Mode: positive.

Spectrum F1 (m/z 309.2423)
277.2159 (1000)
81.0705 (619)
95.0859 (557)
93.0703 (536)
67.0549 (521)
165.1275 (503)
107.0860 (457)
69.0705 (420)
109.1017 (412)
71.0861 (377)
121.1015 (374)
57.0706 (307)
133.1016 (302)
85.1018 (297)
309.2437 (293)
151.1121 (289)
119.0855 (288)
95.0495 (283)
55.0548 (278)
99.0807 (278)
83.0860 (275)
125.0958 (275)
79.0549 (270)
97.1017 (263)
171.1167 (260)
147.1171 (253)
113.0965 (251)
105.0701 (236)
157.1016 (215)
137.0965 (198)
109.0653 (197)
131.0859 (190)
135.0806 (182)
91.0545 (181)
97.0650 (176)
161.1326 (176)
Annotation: The ion is C19H33O3+. Estimated probability 0.90. Elutes at 9.7 min.
Fragment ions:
- 55.0548 C4H7+
- 57.0706 C4H9+
- 67.0549 C5H7+
- 69.0705 C5H9+
- 71.0861 C5H11+
- 79.0549 C6H7+
- 81.0705 C6H9+
- 83.0860 C6H11+
- 85.1018 C6H13+
- 91.0545 C7H7+
- 93.0703 C7H9+
- 95.0495 C6H7O+
- 95.0859 C7H11+
- 97.0650 C6H9O+
- 97.1017 C7H13+
- 99.0807 C6H11O+
- 105.0701 C8H9+
- 107.0860 C8H11+
- 109.0653 C7H9O+
- 109.1017 C8H13+
- 113.0965 C7H13O+ (loss of C12H20O2)
- 119.0855 C9H11+ (loss of C10H22O3)
- 121.1015 C9H13+ (loss of C10H20O3)
- 125.0958 C8H13O+ (loss of C11H20O2)
- 131.0859 C10H11+ (loss of C9H22O3)
- 133.1016 C10H13+ (loss of C9H20O3)
- 135.0806 C9H11O+ (loss of C10H22O2)
- 137.0965 C9H13O+ (loss of C10H20O2)
- 147.1171 C11H15+ (loss of C8H18O3)
- 151.1121 C10H15O+ (loss of C9H18O2)
- 157.1016 C12H13+ (loss of C7H20O3)
- 161.1326 C12H17+ (loss of C7H16O3)
- 165.1275 C11H17O+ (loss of C8H16O2)
- 309.2437 C19H33O3+ (precursor)

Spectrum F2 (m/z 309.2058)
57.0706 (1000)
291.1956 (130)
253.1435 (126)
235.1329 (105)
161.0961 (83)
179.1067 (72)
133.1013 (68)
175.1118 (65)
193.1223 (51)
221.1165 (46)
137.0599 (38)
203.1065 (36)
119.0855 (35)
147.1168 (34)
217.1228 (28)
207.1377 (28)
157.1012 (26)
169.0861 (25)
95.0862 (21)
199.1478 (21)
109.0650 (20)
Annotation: C18H29O4+; most likely C18H28O4 as [M+H]+. No structure assigned. Estimated probability 0.82. Elutes at 9.8 min.
Fragment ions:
- 57.0706 C4H9+
- 133.1013 C10H13+ (loss of C8H16O4)
- 161.0961 C11H13O+ (loss of C7H16O3)
- 175.1118 C12H15O+ (loss of C6H14O3)
- 179.1067 C11H15O2+ (loss of C7H14O2)
- 193.1223 C12H17O2+ (loss of C6H12O2)
- 235.1329 C14H19O3+ (loss of C4H10O)
- 253.1435 C14H21O4+ (loss of C4H8)
- 291.1956 C18H27O3+ (loss of H2O)

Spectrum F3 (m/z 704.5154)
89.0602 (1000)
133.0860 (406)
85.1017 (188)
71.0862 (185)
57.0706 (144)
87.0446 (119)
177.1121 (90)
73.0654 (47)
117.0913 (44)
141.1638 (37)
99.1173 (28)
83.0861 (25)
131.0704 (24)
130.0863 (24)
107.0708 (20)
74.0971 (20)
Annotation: [M+NH4]+ of C34H70O13; a weak lead is CCCCCCCCCCOCCOCCOCCOCCOCCOCCOCCOCCOCCOCCOCCOCCO or something close to it. Class: Organooxygen compounds. Estimated probability 0.58. Elutes at 9.8 min.
Fragment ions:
- 57.0706 C4H9+
- 71.0862 C5H11+
- 73.0654 C4H9O+
- 85.1017 C6H13+
- 87.0446 C4H7O2+
- 89.0602 C4H9O2+
- 117.0913 C6H13O2+
- 133.0860 C6H13O3+
- 177.1121 C8H17O4+
Structure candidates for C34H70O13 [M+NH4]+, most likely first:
- CCCCCCCCCCOCCOCCOCCOCCOCCOCCOCCOCCOCCOCCOCCOCCO 58%
- not listed 42%

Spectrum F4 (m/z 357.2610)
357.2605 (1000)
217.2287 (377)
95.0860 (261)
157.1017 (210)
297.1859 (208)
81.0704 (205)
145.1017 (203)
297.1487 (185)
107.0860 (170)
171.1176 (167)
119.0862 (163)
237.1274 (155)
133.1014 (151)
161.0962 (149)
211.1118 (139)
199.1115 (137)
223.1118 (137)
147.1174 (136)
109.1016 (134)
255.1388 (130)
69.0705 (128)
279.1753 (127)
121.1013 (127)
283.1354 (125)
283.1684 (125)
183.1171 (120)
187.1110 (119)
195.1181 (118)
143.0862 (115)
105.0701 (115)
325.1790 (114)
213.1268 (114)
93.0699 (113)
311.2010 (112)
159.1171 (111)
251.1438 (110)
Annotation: The ion is C18H38NaO5+. This ion alone may not settle the call. Elutes at 9.9 min.

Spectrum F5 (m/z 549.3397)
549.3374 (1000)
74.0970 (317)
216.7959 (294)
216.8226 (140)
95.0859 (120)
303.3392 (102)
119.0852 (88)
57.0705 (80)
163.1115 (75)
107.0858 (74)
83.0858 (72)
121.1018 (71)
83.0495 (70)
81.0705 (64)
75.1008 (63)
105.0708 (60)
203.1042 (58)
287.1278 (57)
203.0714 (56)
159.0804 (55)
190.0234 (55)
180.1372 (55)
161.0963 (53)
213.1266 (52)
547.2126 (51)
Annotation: Small ions: 159.0804 C11H11O+, 121.1018 C9H13+, 107.0858 C8H11+, 95.0859 C7H11+, 83.0858 C6H11+, 83.0495 C5H7O+, 81.0705 C6H9+, 74.0970 C4H12N+, 57.0705 C4H9+. Elutes at 9.9 min.

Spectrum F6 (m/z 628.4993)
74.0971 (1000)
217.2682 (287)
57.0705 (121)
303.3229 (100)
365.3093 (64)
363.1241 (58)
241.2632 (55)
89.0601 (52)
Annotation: Best ion formula, uncertain: C32H70NO10+. This spectrum alone may not be enough to confirm it. Estimated probability 0.65. Elutes at 9.9 min.
Fragment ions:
- 57.0705 C4H9+
- 89.0601 C4H9O2+

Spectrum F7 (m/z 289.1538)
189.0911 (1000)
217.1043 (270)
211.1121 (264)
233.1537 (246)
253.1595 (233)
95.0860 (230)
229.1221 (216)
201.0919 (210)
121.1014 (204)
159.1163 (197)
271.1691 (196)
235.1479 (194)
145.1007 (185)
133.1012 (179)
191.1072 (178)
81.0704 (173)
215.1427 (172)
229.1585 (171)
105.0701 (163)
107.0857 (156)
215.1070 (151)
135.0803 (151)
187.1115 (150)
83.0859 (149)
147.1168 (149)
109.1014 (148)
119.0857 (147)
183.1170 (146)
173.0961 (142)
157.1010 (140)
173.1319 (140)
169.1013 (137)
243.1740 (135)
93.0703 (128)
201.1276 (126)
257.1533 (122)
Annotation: The ion is C12H27NaO4P+. This ion alone may not settle the call. Some main peaks are unassigned, so the spectrum may be mixed. Elutes at 9.9 min.

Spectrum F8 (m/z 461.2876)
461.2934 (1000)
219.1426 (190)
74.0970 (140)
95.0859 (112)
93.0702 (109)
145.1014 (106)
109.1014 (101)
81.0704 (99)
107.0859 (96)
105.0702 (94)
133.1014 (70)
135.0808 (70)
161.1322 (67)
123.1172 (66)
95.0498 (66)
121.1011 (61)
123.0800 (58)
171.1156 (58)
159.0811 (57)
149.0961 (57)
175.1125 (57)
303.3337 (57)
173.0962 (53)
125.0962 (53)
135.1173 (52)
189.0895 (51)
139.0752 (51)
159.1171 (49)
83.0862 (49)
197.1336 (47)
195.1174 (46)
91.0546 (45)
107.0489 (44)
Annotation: Small ions: 159.1171 C12H15+, 149.0961 C10H13O+, 145.1014 C11H13+, 135.1173 C10H15+, 135.0808 C9H11O+, 133.1014 C10H13+, 125.0962 C8H13O+, 123.1172 C9H15+, 121.1011 C9H13+, 109.1014 C8H13+, 107.0859 C8H11+, 107.0489 C7H7O+, 105.0702 C8H9+, 95.0859 C7H11+, 95.0498 C6H7O+, 93.0702 C7H9+, 91.0546 C7H7+, 83.0862 C6H11+, 81.0704 C6H9+, 74.0970 C4H12N+. Elutes at 9.9 min.

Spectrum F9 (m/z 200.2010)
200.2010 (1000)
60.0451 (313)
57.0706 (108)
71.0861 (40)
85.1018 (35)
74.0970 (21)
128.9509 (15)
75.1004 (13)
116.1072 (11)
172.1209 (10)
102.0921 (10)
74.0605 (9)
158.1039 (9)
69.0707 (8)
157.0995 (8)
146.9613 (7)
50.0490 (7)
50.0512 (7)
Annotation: C12H26NO+; most likely C12H25NO as [M+H]+. No structure assigned. Estimated probability 0.90. Elutes at 10.0 min.
Fragment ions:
- 57.0706 C4H9+ (loss of C8H17NO)
- 60.0451 C2H6NO+ (loss of C10H20)
- 71.0861 C5H11+ (loss of C7H15NO)
- 74.0970 C4H12N+ (loss of C8H14O)
- 85.1018 C6H13+ (loss of C6H13NO)
- 200.2010 C12H26NO+ (precursor)

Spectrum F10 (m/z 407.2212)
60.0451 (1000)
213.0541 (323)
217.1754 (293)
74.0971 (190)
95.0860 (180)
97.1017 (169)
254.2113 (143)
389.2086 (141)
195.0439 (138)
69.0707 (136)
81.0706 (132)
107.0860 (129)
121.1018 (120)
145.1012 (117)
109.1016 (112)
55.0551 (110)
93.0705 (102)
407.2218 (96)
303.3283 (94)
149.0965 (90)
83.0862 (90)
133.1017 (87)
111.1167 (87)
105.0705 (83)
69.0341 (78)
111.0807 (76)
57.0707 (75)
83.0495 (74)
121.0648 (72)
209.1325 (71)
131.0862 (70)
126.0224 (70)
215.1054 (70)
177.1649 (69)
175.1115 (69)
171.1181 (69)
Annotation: Best ion formula, uncertain: C18H35N2O6S+. Estimated probability 0.81. Elutes at 10.0 min.
Fragment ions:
- 55.0551 C4H7+
- 57.0707 C4H9+
- 60.0451 C2H6NO+
- 69.0341 C4H5O+
- 69.0707 C5H9+
- 74.0971 C4H12N+
- 81.0706 C6H9+
- 83.0495 C5H7O+
- 83.0862 C6H11+
- 93.0705 C7H9+
- 95.0860 C7H11+
- 97.1017 C7H13+
- 105.0705 C8H9+
- 107.0860 C8H11+
- 109.1016 C8H13+
- 111.0807 C7H11O+
- 111.1167 C8H15+
- 121.0648 C8H9O+
- 121.1018 C9H13+
- 126.0224 C2H8NO3S+
- 131.0862 C10H11+
- 133.1017 C10H13+
- 145.1012 C11H13+
- 149.0965 C10H13O+
- 171.1181 C13H15+
- 175.1115 C12H15O+
- 177.1649 C13H21+
- 213.0541 C5H13N2O5S+ (loss of C13H22O)
- 254.2113 C15H28NO2+ (loss of C3H7NO4S)
- 407.2218 C18H35N2O6S+ (precursor)

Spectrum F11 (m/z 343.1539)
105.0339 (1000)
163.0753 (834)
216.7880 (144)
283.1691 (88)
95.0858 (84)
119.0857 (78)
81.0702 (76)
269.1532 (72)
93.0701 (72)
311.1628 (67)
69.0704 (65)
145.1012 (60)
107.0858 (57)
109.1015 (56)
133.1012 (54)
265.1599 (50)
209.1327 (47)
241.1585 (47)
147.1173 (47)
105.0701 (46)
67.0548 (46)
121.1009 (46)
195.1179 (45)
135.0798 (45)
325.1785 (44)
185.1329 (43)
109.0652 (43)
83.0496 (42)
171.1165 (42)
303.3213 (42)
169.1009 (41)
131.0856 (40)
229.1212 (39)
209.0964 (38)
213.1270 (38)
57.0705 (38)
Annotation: [M+H]+ of C20H22O5; probably Di(propylene glycol) dibenzoate, CC(COCC(C)OC(=O)c1ccccc1)OC(=O)c1ccccc1 or a near isomer. Class: Benzene and substituted derivatives. Estimated probability 0.81. Elutes at 10.1 min.
Fragment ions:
- 67.0548 C5H7+
- 69.0704 C5H9+
- 81.0702 C6H9+
- 83.0496 C5H7O+
- 93.0701 C7H9+
- 95.0858 C7H11+
- 105.0339 C7H5O+
- 105.0701 C8H9+
- 107.0858 C8H11+
- 109.0652 C7H9O+
- 109.1015 C8H13+
- 119.0857 C9H11+
- 121.1009 C9H13+
- 131.0856 C10H11+
- 133.1012 C10H13+
- 135.0798 C9H11O+
- 145.1012 C11H13+ (loss of C9H10O5)
- 147.1173 C11H15+ (loss of C9H8O5)
- 163.0753 C10H11O2+ (loss of C10H12O3)
- 169.1009 C13H13+ (loss of C7H10O5)
- 171.1165 C13H15+ (loss of C7H8O5)
- 185.1329 C14H17+ (loss of C6H6O5)
- 195.1179 C15H15+ (loss of C5H8O5)
- 209.1327 C16H17+ (loss of C4H6O5)
- 241.1585 C17H21O+ (loss of C3H2O4)
- 265.1599 C19H21O+ (loss of CH2O4)
Structure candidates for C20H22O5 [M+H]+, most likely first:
- Di(propylene glycol) dibenzoate, CC(COCC(C)OC(=O)c1ccccc1)OC(=O)c1ccccc1 50%
- 2-(2-benzoyloxypropoxy)propyl benzoate, CC(COC(=O)c1ccccc1)OCC(C)OC(=O)c1ccccc1 20%
- 3-(3-benzoyloxypropoxy)propyl benzoate, O=C(OCCCOCCCOC(=O)c1ccccc1)c1ccccc1 9%
- 2-(1-benzoyloxypropan-2-yloxy)propyl benzoate, CC(COC(=O)c1ccccc1)OC(C)COC(=O)c1ccccc1 4%
- not listed 17%

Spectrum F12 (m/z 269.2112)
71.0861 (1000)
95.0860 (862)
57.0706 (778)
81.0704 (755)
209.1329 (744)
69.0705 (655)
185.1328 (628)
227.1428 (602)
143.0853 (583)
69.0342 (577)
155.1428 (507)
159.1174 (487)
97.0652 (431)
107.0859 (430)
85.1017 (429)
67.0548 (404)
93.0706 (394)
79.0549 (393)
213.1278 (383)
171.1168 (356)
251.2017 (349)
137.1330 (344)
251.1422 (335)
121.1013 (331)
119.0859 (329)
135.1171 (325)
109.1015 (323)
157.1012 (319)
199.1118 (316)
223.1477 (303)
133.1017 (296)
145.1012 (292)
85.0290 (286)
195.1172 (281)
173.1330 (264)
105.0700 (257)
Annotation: Best ion formula, uncertain: C16H29O3+. Estimated probability 0.84. Elutes at 10.1 min.
Fragment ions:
- 57.0706 C4H9+
- 67.0548 C5H7+
- 69.0342 C4H5O+
- 69.0705 C5H9+
- 71.0861 C5H11+ (loss of C11H18O3)
- 79.0549 C6H7+ (loss of C10H22O3)
- 81.0704 C6H9+ (loss of C10H20O3)
- 85.0290 C4H5O2+ (loss of C12H24O)
- 85.1017 C6H13+ (loss of C10H16O3)
- 93.0706 C7H9+ (loss of C9H20O3)
- 95.0860 C7H11+ (loss of C9H18O3)
- 97.0652 C6H9O+ (loss of C10H20O2)
- 105.0700 C8H9+ (loss of C8H20O3)
- 107.0859 C8H11+ (loss of C8H18O3)
- 109.1015 C8H13+ (loss of C8H16O3)
- 119.0859 C9H11+ (loss of C7H18O3)
- 121.1013 C9H13+ (loss of C7H16O3)
- 133.1017 C10H13+ (loss of C6H16O3)
- 135.1171 C10H15+ (loss of C6H14O3)
- 137.1330 C10H17+ (loss of C6H12O3)
- 143.0853 C11H11+ (loss of C5H18O3)
- 145.1012 C11H13+ (loss of C5H16O3)
- 155.1428 C10H19O+ (loss of C6H10O2)
- 171.1168 C13H15+ (loss of C3H14O3)
- 173.1330 C13H17+ (loss of C3H12O3)
- 185.1328 C14H17+ (loss of C2H12O3)
- 251.2017 C16H27O2+ (loss of H2O)

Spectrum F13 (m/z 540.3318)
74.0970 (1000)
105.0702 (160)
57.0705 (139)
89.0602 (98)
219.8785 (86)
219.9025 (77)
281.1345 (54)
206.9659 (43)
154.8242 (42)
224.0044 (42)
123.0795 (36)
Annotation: Small ions: 105.0702 C8H9+, 89.0602 C4H9O2+, 74.0970 C4H12N+, 57.0705 C4H9+. Elutes at 10.2 min.

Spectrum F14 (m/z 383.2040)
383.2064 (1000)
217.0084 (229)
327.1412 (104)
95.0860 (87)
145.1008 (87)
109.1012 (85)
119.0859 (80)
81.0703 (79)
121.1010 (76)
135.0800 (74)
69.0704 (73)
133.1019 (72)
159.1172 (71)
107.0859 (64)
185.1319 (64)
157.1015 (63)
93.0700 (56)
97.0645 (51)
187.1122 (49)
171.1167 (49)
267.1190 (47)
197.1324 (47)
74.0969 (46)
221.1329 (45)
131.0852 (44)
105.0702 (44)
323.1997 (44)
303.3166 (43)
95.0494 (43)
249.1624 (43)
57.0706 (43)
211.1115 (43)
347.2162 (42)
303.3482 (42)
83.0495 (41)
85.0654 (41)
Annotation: Best ion formula, uncertain: C18H32NaO7+. Class: Carboxylic acids and derivatives. This scan alone may not settle the call. Estimated probability 0.86. Elutes at 10.2 min.
Fragment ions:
- 57.0706 C4H9+
- 69.0704 C5H9+
- 81.0703 C6H9+
- 83.0495 C5H7O+
- 85.0654 C5H9O+
- 93.0700 C7H9+
- 95.0494 C6H7O+
- 95.0860 C7H11+
- 97.0645 C6H9O+
- 105.0702 C8H9+
- 107.0859 C8H11+
- 109.1012 C8H13+
- 119.0859 C9H11+
- 121.1010 C9H13+
- 131.0852 C10H11+
- 133.1019 C10H13+
- 135.0800 C9H11O+
- 145.1008 C11H13+
- 157.1015 C12H13+
- 159.1172 C12H15+
- 171.1167 C13H15+
- 187.1122 C13H15O+ (loss of C5H17NaO6)
- 197.1324 C15H17+ (loss of C3H15NaO7)
- 211.1115 C15H15O+ (loss of C3H17NaO6)
- 327.1412 C14H24NaO7+ (loss of C4H8)
- 383.2064 C18H32NaO7+ (precursor)

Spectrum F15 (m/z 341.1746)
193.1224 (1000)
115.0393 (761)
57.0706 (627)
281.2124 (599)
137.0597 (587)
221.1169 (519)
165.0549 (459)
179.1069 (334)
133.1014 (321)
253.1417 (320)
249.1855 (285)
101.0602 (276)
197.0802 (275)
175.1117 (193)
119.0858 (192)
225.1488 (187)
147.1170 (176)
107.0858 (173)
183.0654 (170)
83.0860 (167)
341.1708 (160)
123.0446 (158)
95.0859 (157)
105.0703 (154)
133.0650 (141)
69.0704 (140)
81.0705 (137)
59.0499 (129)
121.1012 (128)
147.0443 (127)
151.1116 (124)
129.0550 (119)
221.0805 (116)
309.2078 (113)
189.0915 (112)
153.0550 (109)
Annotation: Best ion formula, uncertain: C21H25O4+. Estimated probability 0.81. Elutes at 10.3 min.
Fragment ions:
- 57.0706 C4H9+
- 59.0499 C3H7O+
- 69.0704 C5H9+
- 81.0705 C6H9+
- 83.0860 C6H11+
- 95.0859 C7H11+
- 101.0602 C5H9O2+
- 105.0703 C8H9+
- 107.0858 C8H11+
- 115.0393 C5H7O3+
- 119.0858 C9H11+
- 121.1012 C9H13+
- 123.0446 C7H7O2+
- 129.0550 C6H9O3+
- 133.0650 C9H9O+
- 133.1014 C10H13+
- 137.0597 C8H9O2+
- 147.0443 C9H7O2+ (loss of C12H18O2)
- 147.1170 C11H15+ (loss of C10H10O4)
- 151.1116 C10H15O+ (loss of C11H10O3)
- 153.0550 C8H9O3+ (loss of C13H16O)
- 165.0549 C9H9O3+ (loss of C12H16O)
- 175.1117 C12H15O+ (loss of C9H10O3)
- 179.1069 C11H15O2+ (loss of C10H10O2)
- 183.0654 C9H11O4+ (loss of C12H14)
- 189.0915 C12H13O2+ (loss of C9H12O2)
- 193.1224 C12H17O2+ (loss of C9H8O2)
- 221.0805 C12H13O4+ (loss of C9H12)
- 221.1169 C13H17O3+ (loss of C8H8O)
- 225.1488 C13H21O3+ (loss of C8H4O)

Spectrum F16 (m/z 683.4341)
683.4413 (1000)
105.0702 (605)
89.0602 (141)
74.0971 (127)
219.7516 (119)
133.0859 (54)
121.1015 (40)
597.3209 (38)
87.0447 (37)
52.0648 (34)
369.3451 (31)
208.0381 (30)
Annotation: Small ions: 133.0859 C6H13O3+, 121.1015 C9H13+, 105.0702 C8H9+, 89.0602 C4H9O2+, 87.0447 C4H7O2+, 74.0971 C4H12N+. Elutes at 10.3 min.

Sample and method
Source given for the study: environmental samples
Acquired on: Q Exactive HF
Preparation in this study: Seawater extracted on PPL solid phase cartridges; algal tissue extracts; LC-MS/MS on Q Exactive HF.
Run details: water position: Mid_water; setting: kelp forest site 1; extract: PPL solid phase extraction; material: seawater dissolved organic matter
Study: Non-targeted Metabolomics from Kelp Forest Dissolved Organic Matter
